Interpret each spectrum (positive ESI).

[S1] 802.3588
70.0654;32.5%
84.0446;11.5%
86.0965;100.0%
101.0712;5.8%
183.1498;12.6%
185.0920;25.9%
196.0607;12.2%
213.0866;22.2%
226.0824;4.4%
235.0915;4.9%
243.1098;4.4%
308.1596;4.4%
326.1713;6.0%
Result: Ion formula probably C32H52N9O15+. A better scan would help confirm this. Eluted at 0.7 min.
Fragment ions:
  70.0654 C4H8N+
  84.0446 C4H6NO+
  86.0965 C5H12N+
  101.0712 C4H9N2O+
  183.1498 C10H19N2O+
  185.0920 C8H13N2O3+
  196.0607 C9H10NO4+
  213.0866 C9H13N2O4+
  226.0824 C9H12N3O4+
Structure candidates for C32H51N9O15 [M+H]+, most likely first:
  0.11 CCC(C)C(NC(=O)C1CCCN1C(=O)C(N)CC(=O)O)C(=O)NC(CCC(N)=O)C(=O)NC(CC(N)=O)C(=O)NC(C(=O)NC(CC(=O)O)C(=O)O)C(C)O (in silico)
  0.89 none of these

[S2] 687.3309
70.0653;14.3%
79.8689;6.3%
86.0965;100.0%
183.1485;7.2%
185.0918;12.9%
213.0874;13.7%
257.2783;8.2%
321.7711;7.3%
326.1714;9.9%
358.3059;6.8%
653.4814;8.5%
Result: Ion formula probably C28H47N8O12+. Eluted at 0.7 min.
Fragment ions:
  70.0653 C4H8N+
  86.0965 C5H12N+
  183.1485 C10H19N2O+
  185.0918 C8H13N2O3+
  213.0874 C9H13N2O4+
  358.3059 C19H40N3O3+

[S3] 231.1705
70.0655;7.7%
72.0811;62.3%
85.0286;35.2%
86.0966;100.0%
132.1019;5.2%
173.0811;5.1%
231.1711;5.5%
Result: [M+H]+ of C11H22N2O3; a weak lead is ValylIsoleucine, CCC(C)C(NC(=O)C(N)C(C)C)C(=O)O or something close to it. Likely class: Carboxylic acids and derivatives. Eluted at 0.7 min.
Fragment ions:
  70.0655 C4H8N+
  72.0811 C4H10N+
  85.0286 C4H5O2+
  86.0966 C5H12N+
  132.1019 C6H14NO2+ (loss of C5H9NO)
  231.1711 precursor

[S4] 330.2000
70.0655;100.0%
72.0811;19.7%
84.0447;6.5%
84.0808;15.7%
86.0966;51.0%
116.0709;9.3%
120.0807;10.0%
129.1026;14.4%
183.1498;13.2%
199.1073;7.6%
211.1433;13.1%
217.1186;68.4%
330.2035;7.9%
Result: Ion C15H28N3O5+, likely [M+H]+ of C15H27N3O5; structure open. Eluted at 0.7 min.
Fragment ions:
  70.0655 C4H8N+
  72.0811 C4H10N+
  84.0447 C4H6NO+
  84.0808 C5H10N+
  86.0966 C5H12N+
  116.0709 C5H10NO2+
  120.0807 C8H10N+
  129.1026 C6H13N2O+
  183.1498 C10H19N2O+
  199.1073 C9H15N2O3+
  211.1433 C11H19N2O2+
  217.1186 C9H17N2O4+
  330.2035 precursor
Structure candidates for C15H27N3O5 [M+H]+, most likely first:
  0.07 Ile-Pro-Thr, CCC(C)C(N)C(=O)N1CCCC1C(=O)NC(C(=O)O)C(C)O
  0.03 Leu-Pro-Thr, CC(C)CC(N)C(=O)N1CCCC1C(=O)NC(C(=O)O)C(C)O
  0.90 none of these

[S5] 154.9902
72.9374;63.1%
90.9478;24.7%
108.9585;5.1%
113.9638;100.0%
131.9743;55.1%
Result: Reads as inorganic or metal-containing ion. Eluted at 0.8 min.

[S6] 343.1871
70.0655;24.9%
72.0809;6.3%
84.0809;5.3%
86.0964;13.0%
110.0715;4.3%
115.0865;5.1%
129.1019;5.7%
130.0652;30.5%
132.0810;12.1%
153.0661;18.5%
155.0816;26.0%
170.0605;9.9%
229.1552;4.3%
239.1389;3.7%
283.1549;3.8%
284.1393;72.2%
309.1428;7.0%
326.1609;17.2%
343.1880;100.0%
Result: [M+H]+ of C17H22N6O2; a weak lead is NC(N)=NCCCC1NC(=O)C(Cc2c[nH]c3ccccc23)NC1=O or something close to it. Likely class: Indoles and derivatives. Eluted at 0.8 min.
Fragment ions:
  70.0655 C4H8N+
  72.0809 C4H10N+
  84.0809 C5H10N+
  86.0964 C5H12N+
  110.0715 C5H8N3+
  115.0865 C5H11N2O+
  129.1019 C6H13N2O+
  130.0652 C9H8N+
  132.0810 C9H10N+
  153.0661 C7H9N2O2+
  155.0816 C7H11N2O2+
  170.0605 C11H8NO+
  283.1549 C16H19N4O+ (loss of CH4N2O)
  284.1393 C16H18N3O2+ (loss of CH5N3)
  326.1609 C17H20N5O2+ (loss of NH3)
  343.1880 precursor
Structure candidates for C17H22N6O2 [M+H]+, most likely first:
  0.54 NC(N)=NCCCC1NC(=O)C(Cc2c[nH]c3ccccc23)NC1=O
  0.46 none of these

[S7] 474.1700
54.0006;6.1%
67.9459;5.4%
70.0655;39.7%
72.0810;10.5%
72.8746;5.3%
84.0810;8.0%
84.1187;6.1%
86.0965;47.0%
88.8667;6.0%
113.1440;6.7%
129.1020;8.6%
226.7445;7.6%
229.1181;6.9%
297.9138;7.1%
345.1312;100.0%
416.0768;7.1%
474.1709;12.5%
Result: [M+H]+ of C20H23N7O7; a weak lead is Folinic acid, Nc1nc(=O)c2c([nH]1)NCC(CNc1ccc(C(=O)NC(CCC(=O)O)C(=O)O)cc1)N2C=O or something close to it. Eluted at 0.9 min.
Fragment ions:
  70.0655 C4H8N+
  72.0810 C4H10N+
  84.0810 C5H10N+
  86.0965 C5H12N+
  129.1020 C6H13N2O+
  229.1181 C10H17N2O4+
  345.1312 C15H17N6O4+
  474.1709 precursor
Structure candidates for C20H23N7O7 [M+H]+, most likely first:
  0.50 Folinic acid, Nc1nc(=O)c2c([nH]1)NCC(CNc1ccc(C(=O)NC(CCC(=O)O)C(=O)O)cc1)N2C=O
  0.12 10-Formyltetrahydrofolate, Nc1nc2c(c(=O)[nH]1)NC(CN(C=O)c1ccc(C(=O)NC(CCC(=O)O)C(=O)O)cc1)CN2
  0.07 Nc1nc(O)c2c(n1)NC(CNc1ccc(C(=O)NC(CCC(=O)O)C(=O)O)cc1)CN2C=O
  0.05 CN1C(=O)c2nc(N)nc(=O)n2CC1CNc1ccc(C(=O)NC(CCC(=O)O)C(=O)O)cc1
  0.05 Nc1nc2c(c(=O)[nH]1)NC(CNc1ccc(C(=O)NC(CCC(=O)O)C(=O)O)cc1)CN2C=O
  0.21 none of these

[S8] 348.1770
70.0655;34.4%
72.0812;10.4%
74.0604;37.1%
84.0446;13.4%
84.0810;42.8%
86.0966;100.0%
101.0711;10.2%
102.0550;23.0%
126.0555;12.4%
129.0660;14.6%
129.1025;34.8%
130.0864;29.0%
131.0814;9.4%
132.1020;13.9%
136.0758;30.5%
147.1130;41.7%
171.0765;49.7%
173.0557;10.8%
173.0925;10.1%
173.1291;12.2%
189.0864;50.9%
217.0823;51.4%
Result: Ion C14H26N3O7+, likely [M+H]+ of C14H25N3O7; structure open. A better scan would help confirm this. Eluted at 0.9 min.
Fragment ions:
  70.0655 C4H8N+
  72.0812 C4H10N+
  74.0604 C3H8NO+
  84.0446 C4H6NO+
  84.0810 C5H10N+
  86.0966 C5H12N+
  101.0711 C4H9N2O+
  102.0550 C4H8NO2+
  126.0555 C6H8NO2+
  129.0660 C5H9N2O2+
  129.1025 C6H13N2O+
  130.0864 C6H12NO2+
  131.0814 C5H11N2O2+
  132.1020 C6H14NO2+
  136.0758 C8H10NO+
  147.1130 C6H15N2O2+
  171.0765 C7H11N2O3+
  173.0557 C6H9N2O4+
  173.0925 C7H13N2O3+
  173.1291 C8H17N2O2+
  189.0864 C7H13N2O4+
  217.0823 C8H13N2O5+
Structure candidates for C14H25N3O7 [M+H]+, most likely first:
  0.21 Thr-Asp-Ile, CCC(C)C(NC(=O)C(CC(=O)O)NC(=O)C(N)C(C)O)C(=O)O
  0.07 Thr-Asp-Leu, CC(C)CC(NC(=O)C(CC(=O)O)NC(=O)C(N)C(C)O)C(=O)O
  0.72 none of these

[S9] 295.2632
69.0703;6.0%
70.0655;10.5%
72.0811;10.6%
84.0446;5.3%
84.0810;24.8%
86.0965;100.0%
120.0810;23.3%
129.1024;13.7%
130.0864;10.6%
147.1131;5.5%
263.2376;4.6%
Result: By mass alone: 86.0965 C5H12N+, 84.0810 C5H10N+, 84.0446 C4H6NO+, 72.0811 C4H10N+, 70.0655 C4H8N+, 69.0703 C5H9+. Possible markers: 86.0965 (leucine or isoleucine immonium), 84.0810 (lysine or pipecolate immonium). Eluted at 0.9 min.

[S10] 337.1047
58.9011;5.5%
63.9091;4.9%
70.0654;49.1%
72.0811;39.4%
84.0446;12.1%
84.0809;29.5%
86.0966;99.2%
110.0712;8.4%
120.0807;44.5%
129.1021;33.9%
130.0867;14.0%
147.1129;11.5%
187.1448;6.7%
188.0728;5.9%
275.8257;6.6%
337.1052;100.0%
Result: By mass alone: 147.1129 C6H15N2O2+, 130.0867 C6H12NO2+, 129.1021 C6H13N2O+, 120.0807 C8H10N+, 110.0712 C5H8N3+, 86.0966 C5H12N+, 84.0809 C5H10N+, 84.0446 C4H6NO+, 72.0811 C4H10N+, 70.0654 C4H8N+. Possible markers: 120.0807 (phenylalanine immonium), 86.0966 (leucine or isoleucine immonium), 84.0809 (lysine or pipecolate immonium). Eluted at 0.9 min.

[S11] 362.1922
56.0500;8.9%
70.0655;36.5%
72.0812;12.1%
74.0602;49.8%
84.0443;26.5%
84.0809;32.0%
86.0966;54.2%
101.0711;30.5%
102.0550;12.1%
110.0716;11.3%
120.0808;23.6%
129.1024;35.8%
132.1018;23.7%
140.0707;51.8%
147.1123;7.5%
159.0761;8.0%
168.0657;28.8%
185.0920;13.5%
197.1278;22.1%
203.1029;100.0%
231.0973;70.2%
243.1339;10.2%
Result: [M+H]+ of C15H27N3O7; a weak lead is Thr-Glu-Ile, CCC(C)C(NC(=O)C(CCC(=O)O)NC(=O)C(N)C(C)O)C(=O)O or something close to it. Likely class: Polypeptides. Eluted at 1.0 min.
Fragment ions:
  56.0500 C3H6N+
  70.0655 C4H8N+
  72.0812 C4H10N+
  74.0602 C3H8NO+
  84.0443 C4H6NO+
  84.0809 C5H10N+
  86.0966 C5H12N+
  101.0711 C4H9N2O+
  102.0550 C4H8NO2+
  110.0716 C5H8N3+
  120.0808 C8H10N+
  129.1024 C6H13N2O+
  132.1018 C6H14NO2+
  140.0707 C7H10NO2+
  147.1123 C6H15N2O2+
  159.0761 C6H11N2O3+
  168.0657 C8H10NO3+
  185.0920 C8H13N2O3+
  197.1278 C10H17N2O2+
  203.1029 C8H15N2O4+
  231.0973 C9H15N2O5+
  243.1339 C11H19N2O4+
Structure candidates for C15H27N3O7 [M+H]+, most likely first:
  0.25 Thr-Glu-Leu, CC(C)CC(NC(=O)C(CCC(=O)O)NC(=O)C(N)C(C)O)C(=O)O
  0.09 Thr-Glu-Ile, CCC(C)C(NC(=O)C(CCC(=O)O)NC(=O)C(N)C(C)O)C(=O)O
  0.66 none of these

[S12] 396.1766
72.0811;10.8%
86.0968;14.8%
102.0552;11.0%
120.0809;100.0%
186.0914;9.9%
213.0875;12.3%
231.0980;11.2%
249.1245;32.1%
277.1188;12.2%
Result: [M+H]+ of C18H25N3O7; a weak lead is Phe-Glu-Thr, CC(O)C(NC(=O)C(CCC(=O)O)NC(=O)C(N)Cc1ccccc1)C(=O)O or something close to it. Eluted at 1.0 min.
Fragment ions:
  72.0811 C4H10N+
  86.0968 C5H12N+
  102.0552 C4H8NO2+
  120.0809 C8H10N+
  186.0914 C12H12NO+
  213.0875 C9H13N2O4+
  231.0980 C9H15N2O5+
  249.1245 C13H17N2O3+
  277.1188 C14H17N2O4+
Structure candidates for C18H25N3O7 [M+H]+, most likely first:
  0.40 Phe-Glu-Thr, CC(O)C(NC(=O)C(CCC(=O)O)NC(=O)C(N)Cc1ccccc1)C(=O)O
  0.20 Glu-Phe-Thr, CC(O)C(NC(=O)C(Cc1ccccc1)NC(=O)C(N)CCC(=O)O)C(=O)O
  0.40 none of these

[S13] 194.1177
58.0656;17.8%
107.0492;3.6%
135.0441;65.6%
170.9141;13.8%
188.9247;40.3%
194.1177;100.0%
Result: [M]+ of C11H16NO2; a weak lead is (4-carboxyphenyl)methyl-trimethylazanium, C[N+](C)(C)Cc1ccc(C(=O)O)cc1 or something close to it. Likely class: Benzene and substituted derivatives. Eluted at 1.0 min.
Fragment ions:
  58.0656 C3H8N+
  107.0492 C7H7O+ (loss of C4H9NO)
  135.0441 C8H7O2+ (loss of C3H9N)
  194.1177 precursor
Structure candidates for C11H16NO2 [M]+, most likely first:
  0.43 (4-carboxyphenyl)methyl-trimethylazanium, C[N+](C)(C)Cc1ccc(C(=O)O)cc1
  0.03 (3-carboxyphenyl)methyl-trimethylazanium, C[N+](C)(C)Cc1cccc(C(=O)O)c1
  0.54 none of these

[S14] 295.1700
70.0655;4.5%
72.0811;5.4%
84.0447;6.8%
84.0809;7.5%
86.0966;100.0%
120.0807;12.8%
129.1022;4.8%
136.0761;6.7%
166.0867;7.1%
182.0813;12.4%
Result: By mass alone: 120.0807 C8H10N+, 86.0966 C5H12N+, 84.0809 C5H10N+, 84.0447 C4H6NO+, 72.0811 C4H10N+. Possible markers: 86.0966 (leucine or isoleucine immonium). Eluted at 1.0 min.

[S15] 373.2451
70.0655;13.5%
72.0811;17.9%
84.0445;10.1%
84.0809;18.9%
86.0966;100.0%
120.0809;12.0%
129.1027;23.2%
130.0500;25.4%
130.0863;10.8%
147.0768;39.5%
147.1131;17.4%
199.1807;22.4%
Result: [M+H]+ of C17H32N4O5; a weak lead is Ile-Ile-Gln, CCC(C)C(N)C(=O)NC(C(=O)NC(CCC(N)=O)C(=O)O)C(C)CC or something close to it. Eluted at 1.0 min.
Fragment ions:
  70.0655 C4H8N+
  72.0811 C4H10N+
  84.0445 C4H6NO+
  84.0809 C5H10N+
  86.0966 C5H12N+
  120.0809 C8H10N+
  129.1027 C6H13N2O+
  130.0500 C5H8NO3+
  130.0863 C6H12NO2+
  147.0768 C5H11N2O3+
  147.1131 C6H15N2O2+
  199.1807 C11H23N2O+
Structure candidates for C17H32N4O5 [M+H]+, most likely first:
  0.16 Ile-Ile-Gln, CCC(C)C(N)C(=O)NC(C(=O)NC(CCC(N)=O)C(=O)O)C(C)CC
  0.05 Ile-Leu-Gln, CCC(C)C(N)C(=O)NC(CC(C)C)C(=O)NC(CCC(N)=O)C(=O)O
  0.04 Leu-Ile-Gln, CCC(C)C(NC(=O)C(N)CC(C)C)C(=O)NC(CCC(N)=O)C(=O)O
  0.04 Leu-Leu-Gln, CC(C)CC(N)C(=O)NC(CC(C)C)C(=O)NC(CCC(N)=O)C(=O)O
  0.71 none of these

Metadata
Source: Mus musculus
MS platform: Q Exactive
Preparation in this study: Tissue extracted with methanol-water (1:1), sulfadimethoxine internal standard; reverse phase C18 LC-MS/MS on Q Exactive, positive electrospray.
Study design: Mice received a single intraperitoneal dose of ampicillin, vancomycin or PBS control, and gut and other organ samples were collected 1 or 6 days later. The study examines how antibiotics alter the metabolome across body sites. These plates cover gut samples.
Extract: methanol-water (1:1)
Method: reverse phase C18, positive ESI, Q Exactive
Material: ileum
Dataset: ABX 3D Mouse Plates 1-16
